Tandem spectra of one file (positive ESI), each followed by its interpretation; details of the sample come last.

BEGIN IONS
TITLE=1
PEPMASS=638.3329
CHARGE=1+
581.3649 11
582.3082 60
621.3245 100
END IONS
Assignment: Tentative composition C33H54NO7P2+. Another ion of the same compound would help confirm this. Some main peaks are unassigned, so the spectrum may be mixed. Elutes at 37.0 min.

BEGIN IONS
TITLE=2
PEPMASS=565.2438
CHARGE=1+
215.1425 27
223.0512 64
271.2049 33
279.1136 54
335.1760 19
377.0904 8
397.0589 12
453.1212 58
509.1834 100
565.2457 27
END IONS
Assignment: Tentative composition C29H43O7P2+. (p = 0.58). Elutes at 37.0 min.
Assigned peaks: 215.1425: C15H19O+; 223.0512: C11H12O3P+; 271.2049: C19H27O+; 279.1136: C15H20O3P+; 335.1760: C19H28O3P+; 377.0904: C15H23O7P2+; 397.0589: C17H19O7P2+; 453.1212: C21H27O7P2+; 509.1834: C25H35O7P2+ loss of C4H8; 565.2457: C29H43O7P2+ precursor

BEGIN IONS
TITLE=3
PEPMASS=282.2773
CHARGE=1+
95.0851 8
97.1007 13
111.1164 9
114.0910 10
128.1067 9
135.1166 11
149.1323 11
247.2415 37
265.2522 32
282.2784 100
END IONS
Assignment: Tentatively the lipid FA 18:1 amide (C18H35NO, [M+H]+). (p = 0.61). Elutes at 37.0 min.
Assigned peaks: 95.0851: C7H11+; 97.1007: C7H13+; 111.1164: C8H15+; 114.0910: C6H12NO+; 128.1067: C7H14NO+; 135.1166: C10H15+; 149.1323: C11H17+; 247.2415: C18H31+ loss of H2O + NH3; 265.2522: C18H33O+ loss of NH3; 282.2784: C18H36NO+ precursor

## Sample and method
Organism: Homo sapiens
Mass spectrometer: LTQ Orbitrap Velos
Sample metadata: time: 7 hours; material: Calu-3 2B4 cells; method: lipidomics, positive mode; treatment: mock infection
Project: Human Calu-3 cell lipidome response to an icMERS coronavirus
